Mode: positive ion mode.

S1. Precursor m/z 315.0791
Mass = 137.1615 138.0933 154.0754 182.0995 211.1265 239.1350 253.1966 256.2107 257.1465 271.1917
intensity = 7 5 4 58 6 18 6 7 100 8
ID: Tentative composition C10H16N2NaO8+. This scan alone may not settle the call. Some main peaks are unassigned, so the spectrum may be mixed. Retention 3.9 min.

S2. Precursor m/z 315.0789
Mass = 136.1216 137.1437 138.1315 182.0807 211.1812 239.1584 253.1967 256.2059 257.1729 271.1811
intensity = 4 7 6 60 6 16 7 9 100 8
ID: Tentative composition C10H16N2NaO8+. This scan alone may not settle the call. Some main peaks are unassigned, so the spectrum may be mixed. Retention 4.0 min.

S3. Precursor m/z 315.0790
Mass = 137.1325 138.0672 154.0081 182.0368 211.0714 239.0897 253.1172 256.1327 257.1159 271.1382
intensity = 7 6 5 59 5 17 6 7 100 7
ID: Tentative composition C10H16N2NaO8+. This scan alone may not settle the call. Some main peaks are unassigned, so the spectrum may be mixed. Retention 4.0 min.

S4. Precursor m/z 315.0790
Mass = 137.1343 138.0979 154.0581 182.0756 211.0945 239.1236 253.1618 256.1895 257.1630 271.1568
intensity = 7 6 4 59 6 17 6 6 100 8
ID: Tentative composition C10H16N2NaO8+. This scan alone may not settle the call. Some main peaks are unassigned, so the spectrum may be mixed. Retention 4.1 min.

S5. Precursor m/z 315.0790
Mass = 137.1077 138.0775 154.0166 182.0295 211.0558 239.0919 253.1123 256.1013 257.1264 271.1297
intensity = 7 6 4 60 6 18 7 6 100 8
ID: Tentative composition C10H16N2NaO8+. This scan alone may not settle the call. Some main peaks are unassigned, so the spectrum may be mixed. Retention 4.0 min.

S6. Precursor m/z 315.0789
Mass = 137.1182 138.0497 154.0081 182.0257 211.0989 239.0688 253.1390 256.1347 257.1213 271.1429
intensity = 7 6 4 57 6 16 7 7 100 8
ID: Tentative composition C10H16N2NaO8+. This scan alone may not settle the call. Some main peaks are unassigned, so the spectrum may be mixed. Retention 4.0 min.

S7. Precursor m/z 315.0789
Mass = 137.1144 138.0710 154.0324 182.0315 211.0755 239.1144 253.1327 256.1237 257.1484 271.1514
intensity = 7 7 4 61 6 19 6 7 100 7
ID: Tentative composition C10H16N2NaO8+. This scan alone may not settle the call. Some main peaks are unassigned, so the spectrum may be mixed. Retention 4.0 min.

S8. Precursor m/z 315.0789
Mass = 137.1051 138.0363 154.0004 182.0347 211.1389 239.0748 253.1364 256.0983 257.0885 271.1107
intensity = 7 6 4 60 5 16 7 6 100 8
label = [C6H14N2Na+] - - - - [C8H15O8+ (C2HN2Na lost)] - - - -
ID: [M+Na]+ of C10H16N2O8, probably EDTA, O=C(O)CN(CCN(CC(=O)O)CC(=O)O)CC(=O)O. This scan alone may not settle the call. Retention 4.0 min.
Possible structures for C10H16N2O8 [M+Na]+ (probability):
- EDTA, O=C(O)CN(CCN(CC(=O)O)CC(=O)O)CC(=O)O, p=81%
- something else, p=19%

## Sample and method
Sample origin: Homo sapiens
MS platform: LTQ Orbitrap Velos (Thermo Scientific)
Run details: material: maternal plasma
Title: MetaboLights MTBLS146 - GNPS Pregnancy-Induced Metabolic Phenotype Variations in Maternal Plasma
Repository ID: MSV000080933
